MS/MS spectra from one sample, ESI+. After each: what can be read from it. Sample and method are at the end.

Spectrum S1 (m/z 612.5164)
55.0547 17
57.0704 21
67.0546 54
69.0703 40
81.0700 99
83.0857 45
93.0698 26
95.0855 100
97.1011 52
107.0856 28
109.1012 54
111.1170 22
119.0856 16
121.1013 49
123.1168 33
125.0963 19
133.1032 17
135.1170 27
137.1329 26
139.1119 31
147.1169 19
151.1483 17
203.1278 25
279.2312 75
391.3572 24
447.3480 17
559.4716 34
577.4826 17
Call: Likely the lipid FA 36:3;O4 (C36H66O6, [M+NH4]+). tR 5.8 min.

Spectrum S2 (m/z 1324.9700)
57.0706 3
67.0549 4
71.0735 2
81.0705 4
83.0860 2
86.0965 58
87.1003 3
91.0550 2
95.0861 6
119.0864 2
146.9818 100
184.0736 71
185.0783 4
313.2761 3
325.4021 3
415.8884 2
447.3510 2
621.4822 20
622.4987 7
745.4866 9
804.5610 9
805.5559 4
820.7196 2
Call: Small ions: 95.0861 C7H11+, 86.0965 C5H12N+. tR 5.8 min.

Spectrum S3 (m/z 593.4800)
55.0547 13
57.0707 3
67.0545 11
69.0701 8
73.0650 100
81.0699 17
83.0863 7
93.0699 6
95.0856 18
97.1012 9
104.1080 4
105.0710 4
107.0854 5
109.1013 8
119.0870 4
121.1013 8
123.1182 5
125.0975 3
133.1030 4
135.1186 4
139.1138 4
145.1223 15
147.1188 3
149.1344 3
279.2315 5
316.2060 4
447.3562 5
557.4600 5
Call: Best ion formula, uncertain: C36H65O6+. This scan alone may not settle the call. tR 5.7 min.

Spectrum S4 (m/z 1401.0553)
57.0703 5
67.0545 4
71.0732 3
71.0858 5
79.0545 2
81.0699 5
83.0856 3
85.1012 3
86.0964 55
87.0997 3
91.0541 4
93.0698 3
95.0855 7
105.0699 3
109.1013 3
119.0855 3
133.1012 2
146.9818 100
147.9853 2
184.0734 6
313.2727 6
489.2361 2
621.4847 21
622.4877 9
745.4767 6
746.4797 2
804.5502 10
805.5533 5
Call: Small ions: 95.0855 C7H11+, 86.0964 C5H12N+. tR 5.9 min.

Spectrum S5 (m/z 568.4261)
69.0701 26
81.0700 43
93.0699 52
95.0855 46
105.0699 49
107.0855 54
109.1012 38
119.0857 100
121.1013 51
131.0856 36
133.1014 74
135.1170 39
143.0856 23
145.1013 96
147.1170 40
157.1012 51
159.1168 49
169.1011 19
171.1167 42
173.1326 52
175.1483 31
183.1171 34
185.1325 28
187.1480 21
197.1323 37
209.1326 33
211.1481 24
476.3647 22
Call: Small ions: 173.1326 C13H17+, 157.1012 C12H13+, 145.1013 C11H13+, 133.1014 C10H13+, 121.1013 C9H13+, 119.0857 C9H11+, 107.0855 C8H11+, 93.0699 C7H9+. tR 5.8 min.

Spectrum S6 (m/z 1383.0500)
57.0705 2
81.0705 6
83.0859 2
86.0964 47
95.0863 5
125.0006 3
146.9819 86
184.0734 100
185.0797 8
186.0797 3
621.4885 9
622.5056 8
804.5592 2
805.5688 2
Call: Small ions: 95.0863 C7H11+, 86.0964 C5H12N+, 81.0705 C6H9+. tR 5.9 min.

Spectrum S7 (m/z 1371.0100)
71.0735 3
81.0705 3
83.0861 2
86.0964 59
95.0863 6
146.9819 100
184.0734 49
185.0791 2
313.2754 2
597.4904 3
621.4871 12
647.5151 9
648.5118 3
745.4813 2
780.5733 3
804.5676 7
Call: Small ions: 95.0863 C7H11+, 86.0964 C5H12N+. tR 5.7 min.

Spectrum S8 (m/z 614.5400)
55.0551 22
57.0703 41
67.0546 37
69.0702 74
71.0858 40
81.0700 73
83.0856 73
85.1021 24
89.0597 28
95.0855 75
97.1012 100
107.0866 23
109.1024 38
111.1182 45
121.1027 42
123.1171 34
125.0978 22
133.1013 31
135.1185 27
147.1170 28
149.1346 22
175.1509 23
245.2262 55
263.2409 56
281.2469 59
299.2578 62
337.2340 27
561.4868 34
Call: Fragments: 299.2578 C18H35O3+, 97.1012 C7H13+, 95.0855 C7H11+, 83.0856 C6H11+, 81.0700 C6H9+, 69.0702 C5H9+. Best ion formula, uncertain: C36H72NO6+. tR 5.9 min.

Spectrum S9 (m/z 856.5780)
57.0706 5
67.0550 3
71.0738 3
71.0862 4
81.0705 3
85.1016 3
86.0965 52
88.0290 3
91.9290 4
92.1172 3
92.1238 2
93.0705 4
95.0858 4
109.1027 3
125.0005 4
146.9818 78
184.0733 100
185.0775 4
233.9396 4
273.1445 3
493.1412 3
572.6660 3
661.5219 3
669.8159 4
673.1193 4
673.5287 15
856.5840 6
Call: Best ion formula, uncertain: C48H84NNaO8P+. This scan alone may not settle the call. tR 5.9 min.

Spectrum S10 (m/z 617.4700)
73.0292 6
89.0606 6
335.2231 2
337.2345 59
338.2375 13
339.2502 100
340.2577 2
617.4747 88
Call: Peaks explained: 339.2502 C18H36NaO4+, 337.2345 C18H34NaO4+. Best ion formula, uncertain: C36H66NaO6+. tR 5.9 min.

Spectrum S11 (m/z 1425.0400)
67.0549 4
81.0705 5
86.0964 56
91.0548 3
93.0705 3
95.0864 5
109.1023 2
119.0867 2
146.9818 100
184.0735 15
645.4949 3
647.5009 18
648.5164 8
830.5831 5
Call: Small ions: 95.0864 C7H11+, 86.0964 C5H12N+. tR 5.8 min.

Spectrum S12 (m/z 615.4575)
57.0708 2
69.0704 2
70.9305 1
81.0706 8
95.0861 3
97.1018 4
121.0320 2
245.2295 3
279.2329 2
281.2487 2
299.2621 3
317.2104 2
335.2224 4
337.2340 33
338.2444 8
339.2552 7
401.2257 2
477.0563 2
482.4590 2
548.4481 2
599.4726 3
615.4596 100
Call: Best ion formula, uncertain: C36H64NaO6+. Another ion of the same compound would help confirm this. tR 5.7 min.

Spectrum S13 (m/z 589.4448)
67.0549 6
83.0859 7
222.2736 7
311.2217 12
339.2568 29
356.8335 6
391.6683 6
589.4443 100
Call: Best ion formula, uncertain: C36H61O6+. This scan alone may not settle the call. tR 5.9 min.

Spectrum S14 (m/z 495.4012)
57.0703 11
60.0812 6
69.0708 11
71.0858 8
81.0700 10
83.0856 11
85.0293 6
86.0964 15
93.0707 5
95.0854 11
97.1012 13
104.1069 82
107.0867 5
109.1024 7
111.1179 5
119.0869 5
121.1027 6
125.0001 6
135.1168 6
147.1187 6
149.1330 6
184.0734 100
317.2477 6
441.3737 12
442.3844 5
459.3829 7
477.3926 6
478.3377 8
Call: Small ions: 104.1069 C5H14NO+, 97.1012 C7H13+, 95.0854 C7H11+, 86.0964 C5H12N+, 83.0856 C6H11+, 81.0700 C6H9+, 69.0708 C5H9+, 57.0703 C4H9+. Commonly read as 104.1069 (choline), though other structures fit. tR 5.7 min.

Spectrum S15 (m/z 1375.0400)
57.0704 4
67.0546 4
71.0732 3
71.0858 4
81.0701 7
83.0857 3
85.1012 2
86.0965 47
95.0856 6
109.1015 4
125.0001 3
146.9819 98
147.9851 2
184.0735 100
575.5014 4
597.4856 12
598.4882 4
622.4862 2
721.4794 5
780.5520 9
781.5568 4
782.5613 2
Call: Small ions: 95.0856 C7H11+, 86.0965 C5H12N+, 81.0701 C6H9+. tR 5.8 min.

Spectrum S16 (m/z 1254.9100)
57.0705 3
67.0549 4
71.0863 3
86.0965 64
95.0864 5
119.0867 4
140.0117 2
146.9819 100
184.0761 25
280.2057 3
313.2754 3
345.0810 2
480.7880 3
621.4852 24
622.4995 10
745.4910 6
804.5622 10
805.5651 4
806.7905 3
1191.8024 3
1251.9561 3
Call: Small ions: 95.0864 C7H11+, 86.0965 C5H12N+. tR 5.8 min.

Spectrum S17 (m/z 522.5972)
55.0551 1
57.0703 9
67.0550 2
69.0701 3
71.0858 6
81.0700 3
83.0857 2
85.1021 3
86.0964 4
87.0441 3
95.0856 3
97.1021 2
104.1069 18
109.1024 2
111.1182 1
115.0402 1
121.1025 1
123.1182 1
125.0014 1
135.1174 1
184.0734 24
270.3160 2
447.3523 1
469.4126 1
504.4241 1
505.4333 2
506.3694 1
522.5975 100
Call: Small ions: 104.1069 C5H14NO+, 95.0856 C7H11+, 87.0441 C4H7O2+, 86.0964 C5H12N+, 85.1021 C6H13+, 81.0700 C6H9+, 71.0858 C5H11+, 57.0703 C4H9+. Commonly read as 104.1069 (choline), though other structures fit. tR 5.8 min.

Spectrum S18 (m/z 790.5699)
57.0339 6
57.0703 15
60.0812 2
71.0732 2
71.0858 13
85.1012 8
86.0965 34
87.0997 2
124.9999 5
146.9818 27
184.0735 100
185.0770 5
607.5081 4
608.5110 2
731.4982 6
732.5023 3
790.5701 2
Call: Best ion formula, uncertain: C44H82NNaO7P+. Class: Glycerophospholipids. tR 5.9 min.

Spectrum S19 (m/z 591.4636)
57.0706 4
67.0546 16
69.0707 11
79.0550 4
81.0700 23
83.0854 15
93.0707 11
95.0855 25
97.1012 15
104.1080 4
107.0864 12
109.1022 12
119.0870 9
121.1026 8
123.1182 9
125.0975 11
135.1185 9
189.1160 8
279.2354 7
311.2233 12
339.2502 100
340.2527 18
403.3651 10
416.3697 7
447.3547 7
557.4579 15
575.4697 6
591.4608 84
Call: Small ions: 107.0864 C8H11+, 97.1012 C7H13+, 95.0855 C7H11+, 93.0707 C7H9+, 83.0854 C6H11+, 81.0700 C6H9+, 69.0707 C5H9+, 67.0546 C5H7+. tR 5.9 min.

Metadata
Species: Homo sapiens
MS platform: Q Exactive
Preparation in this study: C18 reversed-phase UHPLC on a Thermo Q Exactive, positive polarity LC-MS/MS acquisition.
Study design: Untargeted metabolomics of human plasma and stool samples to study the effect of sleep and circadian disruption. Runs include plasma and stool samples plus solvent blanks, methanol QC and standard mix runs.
Material: blood plasma
Method: C18 RP-UHPLC, positive mode, Q Exactive
Dataset: ONR HumanStudy
